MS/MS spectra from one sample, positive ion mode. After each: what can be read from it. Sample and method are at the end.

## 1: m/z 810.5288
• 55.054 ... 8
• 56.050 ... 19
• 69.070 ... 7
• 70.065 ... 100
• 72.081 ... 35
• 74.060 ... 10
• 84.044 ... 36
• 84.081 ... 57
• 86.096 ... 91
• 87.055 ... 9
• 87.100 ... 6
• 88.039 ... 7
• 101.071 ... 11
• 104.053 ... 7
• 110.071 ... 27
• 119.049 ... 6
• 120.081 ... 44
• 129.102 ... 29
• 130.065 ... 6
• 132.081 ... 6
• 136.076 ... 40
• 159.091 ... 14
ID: Small ions: 159.091 C10H11N2+, 132.081 C9H10N+, 130.065 C9H8N+, 110.071 C5H8N3+, 101.071 C4H9N2O+, 88.039 C3H6NO2+, 87.055 C3H7N2O+, 86.096 C5H12N+, 84.081 C5H10N+, 84.044 C4H6NO+, 74.060 C3H8NO+, 72.081 C4H10N+, 70.065 C4H8N+, 69.070 C5H9+, 56.050 C3H6N+, 55.054 C4H7+. Commonly read as 110.071 (histidine immonium), 86.096 (leucine or isoleucine immonium), 84.081 (lysine or pipecolate immonium), though other structures fit. RT 5.0 min.

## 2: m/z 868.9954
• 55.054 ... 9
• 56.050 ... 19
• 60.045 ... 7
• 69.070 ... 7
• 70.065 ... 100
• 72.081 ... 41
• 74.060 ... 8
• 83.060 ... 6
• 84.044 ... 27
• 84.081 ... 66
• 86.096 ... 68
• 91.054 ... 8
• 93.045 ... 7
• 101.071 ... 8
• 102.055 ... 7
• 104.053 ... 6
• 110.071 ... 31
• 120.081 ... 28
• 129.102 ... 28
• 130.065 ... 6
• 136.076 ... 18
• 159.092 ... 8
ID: Small ions: 159.092 C10H11N2+, 130.065 C9H8N+, 110.071 C5H8N3+, 102.055 C4H8NO2+, 101.071 C4H9N2O+, 93.045 C5H5N2+, 91.054 C7H7+, 86.096 C5H12N+, 84.081 C5H10N+, 84.044 C4H6NO+, 83.060 C4H7N2+, 74.060 C3H8NO+, 72.081 C4H10N+, 70.065 C4H8N+, 69.070 C5H9+, 60.045 C2H6NO+, 56.050 C3H6N+, 55.054 C4H7+. Commonly read as 110.071 (histidine immonium), 86.096 (leucine or isoleucine immonium), 84.081 (lysine or pipecolate immonium), though other structures fit. RT 4.9 min.

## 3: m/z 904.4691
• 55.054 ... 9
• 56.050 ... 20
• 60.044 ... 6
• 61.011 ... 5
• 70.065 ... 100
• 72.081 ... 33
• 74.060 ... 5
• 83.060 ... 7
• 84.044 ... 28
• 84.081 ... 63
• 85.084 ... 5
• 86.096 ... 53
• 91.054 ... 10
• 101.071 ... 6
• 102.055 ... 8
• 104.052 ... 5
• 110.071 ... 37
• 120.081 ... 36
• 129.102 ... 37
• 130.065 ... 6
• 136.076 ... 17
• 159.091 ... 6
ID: Small ions: 159.091 C10H11N2+, 130.065 C9H8N+, 110.071 C5H8N3+, 102.055 C4H8NO2+, 101.071 C4H9N2O+, 91.054 C7H7+, 86.096 C5H12N+, 84.081 C5H10N+, 84.044 C4H6NO+, 83.060 C4H7N2+, 74.060 C3H8NO+, 72.081 C4H10N+, 70.065 C4H8N+, 60.044 C2H6NO+, 56.050 C3H6N+, 55.054 C4H7+. Commonly read as 110.071 (histidine immonium), 86.096 (leucine or isoleucine immonium), 84.081 (lysine or pipecolate immonium), though other structures fit. RT 4.9 min.

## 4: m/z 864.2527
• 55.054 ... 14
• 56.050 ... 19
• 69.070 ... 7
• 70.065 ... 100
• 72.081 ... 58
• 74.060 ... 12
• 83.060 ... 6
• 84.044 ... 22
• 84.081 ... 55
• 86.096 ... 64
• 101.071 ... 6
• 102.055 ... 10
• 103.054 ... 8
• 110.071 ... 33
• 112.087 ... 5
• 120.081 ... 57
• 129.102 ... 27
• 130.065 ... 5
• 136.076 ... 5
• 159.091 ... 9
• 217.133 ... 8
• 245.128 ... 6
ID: Small ions: 159.091 C10H11N2+, 130.065 C9H8N+, 112.087 C5H10N3+, 110.071 C5H8N3+, 103.054 C8H7+, 102.055 C4H8NO2+, 101.071 C4H9N2O+, 86.096 C5H12N+, 84.081 C5H10N+, 84.044 C4H6NO+, 83.060 C4H7N2+, 74.060 C3H8NO+, 72.081 C4H10N+, 70.065 C4H8N+, 69.070 C5H9+, 56.050 C3H6N+, 55.054 C4H7+. Commonly read as 110.071 (histidine immonium), 86.096 (leucine or isoleucine immonium), 84.081 (lysine or pipecolate immonium), though other structures fit. RT 5.0 min.

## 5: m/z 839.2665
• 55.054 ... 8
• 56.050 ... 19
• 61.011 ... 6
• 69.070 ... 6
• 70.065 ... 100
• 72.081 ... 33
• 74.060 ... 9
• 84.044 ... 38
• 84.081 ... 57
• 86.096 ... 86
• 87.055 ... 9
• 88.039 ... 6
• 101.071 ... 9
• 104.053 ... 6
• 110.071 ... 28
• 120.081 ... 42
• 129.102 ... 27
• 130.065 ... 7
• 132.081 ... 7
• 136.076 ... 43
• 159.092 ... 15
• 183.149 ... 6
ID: Small ions: 159.092 C10H11N2+, 132.081 C9H10N+, 130.065 C9H8N+, 110.071 C5H8N3+, 101.071 C4H9N2O+, 88.039 C3H6NO2+, 87.055 C3H7N2O+, 86.096 C5H12N+, 84.081 C5H10N+, 84.044 C4H6NO+, 74.060 C3H8NO+, 72.081 C4H10N+, 70.065 C4H8N+, 69.070 C5H9+, 56.050 C3H6N+, 55.054 C4H7+. Commonly read as 159.092 (tryptophan immonium), 110.071 (histidine immonium), 86.096 (leucine or isoleucine immonium), though other structures fit. RT 5.0 min.

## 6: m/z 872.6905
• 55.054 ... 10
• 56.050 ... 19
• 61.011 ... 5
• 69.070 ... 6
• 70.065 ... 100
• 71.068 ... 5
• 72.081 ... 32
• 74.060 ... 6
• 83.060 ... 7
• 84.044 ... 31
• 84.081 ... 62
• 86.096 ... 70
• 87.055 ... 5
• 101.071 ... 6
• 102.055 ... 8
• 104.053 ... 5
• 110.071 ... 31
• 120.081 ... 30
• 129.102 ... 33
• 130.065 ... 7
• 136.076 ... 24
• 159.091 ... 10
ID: Small ions: 159.091 C10H11N2+, 130.065 C9H8N+, 110.071 C5H8N3+, 102.055 C4H8NO2+, 101.071 C4H9N2O+, 87.055 C3H7N2O+, 86.096 C5H12N+, 84.081 C5H10N+, 84.044 C4H6NO+, 83.060 C4H7N2+, 74.060 C3H8NO+, 72.081 C4H10N+, 70.065 C4H8N+, 69.070 C5H9+, 56.050 C3H6N+, 55.054 C4H7+. Commonly read as 110.071 (histidine immonium), 86.096 (leucine or isoleucine immonium), 84.081 (lysine or pipecolate immonium), though other structures fit. RT 5.0 min.

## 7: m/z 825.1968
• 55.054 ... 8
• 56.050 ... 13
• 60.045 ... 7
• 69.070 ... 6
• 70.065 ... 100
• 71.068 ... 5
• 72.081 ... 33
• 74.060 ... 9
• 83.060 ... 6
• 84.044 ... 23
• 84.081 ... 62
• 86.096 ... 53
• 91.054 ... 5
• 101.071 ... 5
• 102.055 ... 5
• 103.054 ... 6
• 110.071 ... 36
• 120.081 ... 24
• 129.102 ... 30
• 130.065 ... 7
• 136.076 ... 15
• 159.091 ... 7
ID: Small ions: 159.091 C10H11N2+, 130.065 C9H8N+, 110.071 C5H8N3+, 103.054 C8H7+, 102.055 C4H8NO2+, 101.071 C4H9N2O+, 91.054 C7H7+, 86.096 C5H12N+, 84.081 C5H10N+, 84.044 C4H6NO+, 83.060 C4H7N2+, 74.060 C3H8NO+, 72.081 C4H10N+, 70.065 C4H8N+, 69.070 C5H9+, 60.045 C2H6NO+, 56.050 C3H6N+, 55.054 C4H7+. Commonly read as 110.071 (histidine immonium), 86.096 (leucine or isoleucine immonium), 84.081 (lysine or pipecolate immonium), though other structures fit. RT 4.9 min.

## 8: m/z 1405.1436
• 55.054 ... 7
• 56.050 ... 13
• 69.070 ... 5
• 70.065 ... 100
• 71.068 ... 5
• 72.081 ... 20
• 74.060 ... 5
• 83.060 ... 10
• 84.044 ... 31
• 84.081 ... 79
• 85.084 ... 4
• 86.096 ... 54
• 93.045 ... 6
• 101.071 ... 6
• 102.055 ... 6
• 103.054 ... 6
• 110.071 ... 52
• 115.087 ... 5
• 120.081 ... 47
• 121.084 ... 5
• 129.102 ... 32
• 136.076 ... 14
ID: Small ions: 115.087 C5H11N2O+, 110.071 C5H8N3+, 103.054 C8H7+, 102.055 C4H8NO2+, 101.071 C4H9N2O+, 93.045 C5H5N2+, 86.096 C5H12N+, 84.081 C5H10N+, 84.044 C4H6NO+, 83.060 C4H7N2+, 72.081 C4H10N+, 70.065 C4H8N+, 56.050 C3H6N+, 55.054 C4H7+. Commonly read as 110.071 (histidine immonium), 86.096 (leucine or isoleucine immonium), 84.081 (lysine or pipecolate immonium), though other structures fit. RT 4.9 min.

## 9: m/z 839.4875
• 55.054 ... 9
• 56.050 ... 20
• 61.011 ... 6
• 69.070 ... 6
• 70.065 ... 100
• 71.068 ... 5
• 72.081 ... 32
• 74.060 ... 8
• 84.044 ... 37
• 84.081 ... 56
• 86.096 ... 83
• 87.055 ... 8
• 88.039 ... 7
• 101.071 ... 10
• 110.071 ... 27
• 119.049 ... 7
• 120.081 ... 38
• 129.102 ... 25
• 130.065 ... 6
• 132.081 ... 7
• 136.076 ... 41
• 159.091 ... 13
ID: Small ions: 159.091 C10H11N2+, 132.081 C9H10N+, 130.065 C9H8N+, 110.071 C5H8N3+, 101.071 C4H9N2O+, 88.039 C3H6NO2+, 87.055 C3H7N2O+, 86.096 C5H12N+, 84.081 C5H10N+, 84.044 C4H6NO+, 74.060 C3H8NO+, 72.081 C4H10N+, 70.065 C4H8N+, 69.070 C5H9+, 56.050 C3H6N+, 55.054 C4H7+. Commonly read as 110.071 (histidine immonium), 86.096 (leucine or isoleucine immonium), 84.081 (lysine or pipecolate immonium), though other structures fit. RT 5.0 min.

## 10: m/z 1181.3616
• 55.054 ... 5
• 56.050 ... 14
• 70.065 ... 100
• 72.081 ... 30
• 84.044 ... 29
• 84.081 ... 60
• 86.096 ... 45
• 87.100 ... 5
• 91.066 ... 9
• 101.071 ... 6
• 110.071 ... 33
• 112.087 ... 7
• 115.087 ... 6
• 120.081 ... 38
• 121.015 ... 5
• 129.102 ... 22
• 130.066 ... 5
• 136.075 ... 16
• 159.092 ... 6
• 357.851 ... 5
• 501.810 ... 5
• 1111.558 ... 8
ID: Small ions: 115.087 C5H11N2O+, 112.087 C5H10N3+, 110.071 C5H8N3+, 101.071 C4H9N2O+, 86.096 C5H12N+, 84.081 C5H10N+, 84.044 C4H6NO+, 72.081 C4H10N+, 70.065 C4H8N+, 56.050 C3H6N+, 55.054 C4H7+. Commonly read as 110.071 (histidine immonium), 86.096 (leucine or isoleucine immonium), 84.081 (lysine or pipecolate immonium), though other structures fit. RT 4.9 min.

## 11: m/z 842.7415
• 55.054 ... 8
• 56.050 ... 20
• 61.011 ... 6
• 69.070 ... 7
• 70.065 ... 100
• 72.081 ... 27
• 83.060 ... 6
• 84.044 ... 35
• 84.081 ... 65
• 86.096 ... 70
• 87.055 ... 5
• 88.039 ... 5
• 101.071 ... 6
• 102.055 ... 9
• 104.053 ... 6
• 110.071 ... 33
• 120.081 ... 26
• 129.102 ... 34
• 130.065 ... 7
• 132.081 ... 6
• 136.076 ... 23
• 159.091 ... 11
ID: Small ions: 159.091 C10H11N2+, 132.081 C9H10N+, 130.065 C9H8N+, 110.071 C5H8N3+, 102.055 C4H8NO2+, 101.071 C4H9N2O+, 88.039 C3H6NO2+, 87.055 C3H7N2O+, 86.096 C5H12N+, 84.081 C5H10N+, 84.044 C4H6NO+, 83.060 C4H7N2+, 72.081 C4H10N+, 70.065 C4H8N+, 69.070 C5H9+, 56.050 C3H6N+, 55.054 C4H7+. Commonly read as 110.071 (histidine immonium), 86.096 (leucine or isoleucine immonium), 84.081 (lysine or pipecolate immonium), though other structures fit. RT 5.0 min.

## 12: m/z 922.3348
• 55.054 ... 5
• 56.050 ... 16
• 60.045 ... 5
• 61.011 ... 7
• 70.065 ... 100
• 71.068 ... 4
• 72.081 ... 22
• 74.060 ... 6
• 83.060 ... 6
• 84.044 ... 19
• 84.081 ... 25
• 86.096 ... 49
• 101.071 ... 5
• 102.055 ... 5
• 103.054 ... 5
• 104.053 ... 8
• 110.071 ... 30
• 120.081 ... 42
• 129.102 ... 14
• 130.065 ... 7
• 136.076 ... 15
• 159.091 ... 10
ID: Small ions: 159.091 C10H11N2+, 130.065 C9H8N+, 110.071 C5H8N3+, 103.054 C8H7+, 86.096 C5H12N+, 84.081 C5H10N+, 84.044 C4H6NO+, 83.060 C4H7N2+, 74.060 C3H8NO+, 72.081 C4H10N+, 70.065 C4H8N+, 60.045 C2H6NO+, 56.050 C3H6N+, 55.054 C4H7+. Commonly read as 110.071 (histidine immonium), 86.096 (leucine or isoleucine immonium), 84.081 (lysine or pipecolate immonium), though other structures fit. RT 4.9 min.

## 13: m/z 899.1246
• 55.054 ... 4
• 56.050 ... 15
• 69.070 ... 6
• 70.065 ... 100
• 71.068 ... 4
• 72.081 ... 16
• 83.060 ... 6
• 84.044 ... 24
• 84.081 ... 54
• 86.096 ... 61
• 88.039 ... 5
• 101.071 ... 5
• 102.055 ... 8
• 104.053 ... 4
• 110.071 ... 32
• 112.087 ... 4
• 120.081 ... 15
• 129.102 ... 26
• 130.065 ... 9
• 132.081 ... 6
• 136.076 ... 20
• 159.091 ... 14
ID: Small ions: 159.091 C10H11N2+, 132.081 C9H10N+, 130.065 C9H8N+, 110.071 C5H8N3+, 102.055 C4H8NO2+, 86.096 C5H12N+, 84.081 C5H10N+, 84.044 C4H6NO+, 83.060 C4H7N2+, 72.081 C4H10N+, 70.065 C4H8N+, 69.070 C5H9+, 56.050 C3H6N+. Commonly read as 110.071 (histidine immonium), 86.096 (leucine or isoleucine immonium), 84.081 (lysine or pipecolate immonium), though other structures fit. RT 5.0 min.

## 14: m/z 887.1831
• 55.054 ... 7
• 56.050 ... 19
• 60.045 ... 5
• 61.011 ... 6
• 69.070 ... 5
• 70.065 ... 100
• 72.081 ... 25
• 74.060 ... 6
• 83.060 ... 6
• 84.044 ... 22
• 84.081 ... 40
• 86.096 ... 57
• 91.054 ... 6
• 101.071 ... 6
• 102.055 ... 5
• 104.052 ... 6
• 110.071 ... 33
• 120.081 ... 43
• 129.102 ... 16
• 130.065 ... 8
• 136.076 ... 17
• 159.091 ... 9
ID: Small ions: 159.091 C10H11N2+, 130.065 C9H8N+, 110.071 C5H8N3+, 102.055 C4H8NO2+, 101.071 C4H9N2O+, 91.054 C7H7+, 86.096 C5H12N+, 84.081 C5H10N+, 84.044 C4H6NO+, 83.060 C4H7N2+, 74.060 C3H8NO+, 72.081 C4H10N+, 70.065 C4H8N+, 69.070 C5H9+, 56.050 C3H6N+, 55.054 C4H7+. Commonly read as 110.071 (histidine immonium), 86.096 (leucine or isoleucine immonium), 84.081 (lysine or pipecolate immonium), though other structures fit. RT 5.0 min.

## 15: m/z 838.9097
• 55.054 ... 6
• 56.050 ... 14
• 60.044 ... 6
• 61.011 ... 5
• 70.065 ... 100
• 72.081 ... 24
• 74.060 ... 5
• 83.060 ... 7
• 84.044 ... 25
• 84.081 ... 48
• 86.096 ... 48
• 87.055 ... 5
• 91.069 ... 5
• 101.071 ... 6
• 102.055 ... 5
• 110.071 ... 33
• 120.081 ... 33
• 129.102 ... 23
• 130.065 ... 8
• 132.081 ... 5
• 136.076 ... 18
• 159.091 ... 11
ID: Small ions: 159.091 C10H11N2+, 130.065 C9H8N+, 110.071 C5H8N3+, 102.055 C4H8NO2+, 101.071 C4H9N2O+, 86.096 C5H12N+, 84.081 C5H10N+, 84.044 C4H6NO+, 83.060 C4H7N2+, 72.081 C4H10N+, 70.065 C4H8N+, 60.044 C2H6NO+, 56.050 C3H6N+, 55.054 C4H7+. Commonly read as 110.071 (histidine immonium), 86.096 (leucine or isoleucine immonium), 84.081 (lysine or pipecolate immonium), though other structures fit. RT 4.9 min.

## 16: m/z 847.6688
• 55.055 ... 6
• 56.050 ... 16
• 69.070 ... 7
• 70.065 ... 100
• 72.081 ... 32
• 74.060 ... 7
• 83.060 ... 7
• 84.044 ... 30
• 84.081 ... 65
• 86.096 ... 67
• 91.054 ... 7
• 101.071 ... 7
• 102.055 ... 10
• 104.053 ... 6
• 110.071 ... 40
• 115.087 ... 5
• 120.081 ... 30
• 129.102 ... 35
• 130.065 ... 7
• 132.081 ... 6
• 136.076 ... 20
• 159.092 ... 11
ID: Small ions: 132.081 C9H10N+, 130.065 C9H8N+, 115.087 C5H11N2O+, 110.071 C5H8N3+, 102.055 C4H8NO2+, 101.071 C4H9N2O+, 91.054 C7H7+, 86.096 C5H12N+, 84.081 C5H10N+, 84.044 C4H6NO+, 83.060 C4H7N2+, 74.060 C3H8NO+, 72.081 C4H10N+, 70.065 C4H8N+, 69.070 C5H9+, 56.050 C3H6N+, 55.055 C4H7+. Commonly read as 110.071 (histidine immonium), 86.096 (leucine or isoleucine immonium), 84.081 (lysine or pipecolate immonium), though other structures fit. RT 5.0 min.

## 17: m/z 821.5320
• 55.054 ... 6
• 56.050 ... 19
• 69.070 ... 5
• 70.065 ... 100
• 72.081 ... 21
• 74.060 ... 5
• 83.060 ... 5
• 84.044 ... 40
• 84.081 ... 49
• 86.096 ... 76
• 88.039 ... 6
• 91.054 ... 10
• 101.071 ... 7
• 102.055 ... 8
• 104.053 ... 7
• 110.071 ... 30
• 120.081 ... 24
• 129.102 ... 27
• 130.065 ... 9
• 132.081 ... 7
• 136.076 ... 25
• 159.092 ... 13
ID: Small ions: 159.092 C10H11N2+, 132.081 C9H10N+, 130.065 C9H8N+, 110.071 C5H8N3+, 102.055 C4H8NO2+, 101.071 C4H9N2O+, 91.054 C7H7+, 88.039 C3H6NO2+, 86.096 C5H12N+, 84.081 C5H10N+, 84.044 C4H6NO+, 83.060 C4H7N2+, 74.060 C3H8NO+, 72.081 C4H10N+, 70.065 C4H8N+, 69.070 C5H9+, 56.050 C3H6N+, 55.054 C4H7+. Commonly read as 110.071 (histidine immonium), 86.096 (leucine or isoleucine immonium), 84.081 (lysine or pipecolate immonium), though other structures fit. RT 5.0 min.

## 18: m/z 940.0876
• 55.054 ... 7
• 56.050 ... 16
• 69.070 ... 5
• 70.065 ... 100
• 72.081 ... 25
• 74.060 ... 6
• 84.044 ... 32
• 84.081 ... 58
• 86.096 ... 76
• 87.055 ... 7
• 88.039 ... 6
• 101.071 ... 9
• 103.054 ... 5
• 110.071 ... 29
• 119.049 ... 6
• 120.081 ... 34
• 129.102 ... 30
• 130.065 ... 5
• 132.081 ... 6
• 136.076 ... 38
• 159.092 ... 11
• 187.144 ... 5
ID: Small ions: 159.092 C10H11N2+, 132.081 C9H10N+, 130.065 C9H8N+, 110.071 C5H8N3+, 101.071 C4H9N2O+, 88.039 C3H6NO2+, 87.055 C3H7N2O+, 86.096 C5H12N+, 84.081 C5H10N+, 84.044 C4H6NO+, 74.060 C3H8NO+, 72.081 C4H10N+, 70.065 C4H8N+, 69.070 C5H9+, 56.050 C3H6N+, 55.054 C4H7+. Commonly read as 110.071 (histidine immonium), 86.096 (leucine or isoleucine immonium), 84.081 (lysine or pipecolate immonium), though other structures fit. RT 5.0 min.

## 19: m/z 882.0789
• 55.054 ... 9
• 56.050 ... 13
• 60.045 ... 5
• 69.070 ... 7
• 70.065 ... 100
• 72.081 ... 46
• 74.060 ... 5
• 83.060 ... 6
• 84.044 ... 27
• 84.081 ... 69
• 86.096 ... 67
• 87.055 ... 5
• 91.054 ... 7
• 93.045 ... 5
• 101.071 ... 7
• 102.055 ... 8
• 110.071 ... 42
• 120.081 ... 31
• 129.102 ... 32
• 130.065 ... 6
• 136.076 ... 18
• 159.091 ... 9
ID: Small ions: 159.091 C10H11N2+, 130.065 C9H8N+, 110.071 C5H8N3+, 102.055 C4H8NO2+, 101.071 C4H9N2O+, 93.045 C5H5N2+, 91.054 C7H7+, 87.055 C3H7N2O+, 86.096 C5H12N+, 84.081 C5H10N+, 84.044 C4H6NO+, 83.060 C4H7N2+, 74.060 C3H8NO+, 72.081 C4H10N+, 70.065 C4H8N+, 69.070 C5H9+, 60.045 C2H6NO+, 56.050 C3H6N+, 55.054 C4H7+. Commonly read as 110.071 (histidine immonium), 86.096 (leucine or isoleucine immonium), 84.081 (lysine or pipecolate immonium), though other structures fit. RT 4.9 min.

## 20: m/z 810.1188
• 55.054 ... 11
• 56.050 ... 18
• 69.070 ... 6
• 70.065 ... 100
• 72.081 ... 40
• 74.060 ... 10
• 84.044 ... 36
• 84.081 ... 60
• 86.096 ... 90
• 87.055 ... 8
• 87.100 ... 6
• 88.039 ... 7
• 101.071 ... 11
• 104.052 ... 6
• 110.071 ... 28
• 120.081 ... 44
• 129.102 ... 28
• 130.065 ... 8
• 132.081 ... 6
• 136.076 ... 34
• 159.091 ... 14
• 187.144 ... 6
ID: Small ions: 159.091 C10H11N2+, 132.081 C9H10N+, 130.065 C9H8N+, 110.071 C5H8N3+, 101.071 C4H9N2O+, 88.039 C3H6NO2+, 87.055 C3H7N2O+, 86.096 C5H12N+, 84.081 C5H10N+, 84.044 C4H6NO+, 74.060 C3H8NO+, 72.081 C4H10N+, 70.065 C4H8N+, 69.070 C5H9+, 56.050 C3H6N+, 55.054 C4H7+. Commonly read as 110.071 (histidine immonium), 86.096 (leucine or isoleucine immonium), 84.081 (lysine or pipecolate immonium), though other structures fit. RT 5.0 min.

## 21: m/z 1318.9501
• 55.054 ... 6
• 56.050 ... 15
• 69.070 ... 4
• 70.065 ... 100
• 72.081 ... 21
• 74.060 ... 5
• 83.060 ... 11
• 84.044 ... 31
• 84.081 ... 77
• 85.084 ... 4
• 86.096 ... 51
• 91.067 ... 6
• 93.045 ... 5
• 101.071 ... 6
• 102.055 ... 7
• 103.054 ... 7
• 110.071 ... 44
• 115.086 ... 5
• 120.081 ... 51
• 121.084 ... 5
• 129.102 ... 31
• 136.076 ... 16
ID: Small ions: 110.071 C5H8N3+, 103.054 C8H7+, 102.055 C4H8NO2+, 101.071 C4H9N2O+, 86.096 C5H12N+, 84.081 C5H10N+, 84.044 C4H6NO+, 83.060 C4H7N2+, 72.081 C4H10N+, 70.065 C4H8N+, 56.050 C3H6N+, 55.054 C4H7+. Commonly read as 110.071 (histidine immonium), 86.096 (leucine or isoleucine immonium), 84.081 (lysine or pipecolate immonium), though other structures fit. RT 4.9 min.

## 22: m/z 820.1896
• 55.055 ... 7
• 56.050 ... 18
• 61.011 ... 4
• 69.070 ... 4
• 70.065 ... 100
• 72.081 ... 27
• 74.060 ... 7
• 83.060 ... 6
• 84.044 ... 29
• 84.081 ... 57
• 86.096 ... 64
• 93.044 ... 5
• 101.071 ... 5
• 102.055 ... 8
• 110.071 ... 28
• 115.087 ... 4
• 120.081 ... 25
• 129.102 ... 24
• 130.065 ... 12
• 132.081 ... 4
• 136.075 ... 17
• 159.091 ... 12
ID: Small ions: 159.091 C10H11N2+, 130.065 C9H8N+, 110.071 C5H8N3+, 102.055 C4H8NO2+, 101.071 C4H9N2O+, 86.096 C5H12N+, 84.081 C5H10N+, 84.044 C4H6NO+, 83.060 C4H7N2+, 74.060 C3H8NO+, 72.081 C4H10N+, 70.065 C4H8N+, 56.050 C3H6N+, 55.055 C4H7+. Commonly read as 110.071 (histidine immonium), 86.096 (leucine or isoleucine immonium), 84.081 (lysine or pipecolate immonium), though other structures fit. RT 5.0 min.

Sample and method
Source: Mus musculus
Acquired on: Q Exactive
Preparation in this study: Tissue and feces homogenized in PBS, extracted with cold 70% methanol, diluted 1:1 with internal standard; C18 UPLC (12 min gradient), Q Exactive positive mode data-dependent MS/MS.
Extract: 70% methanol
Material: liver
Dataset: BAAT knockout mouse metabolome
Accession: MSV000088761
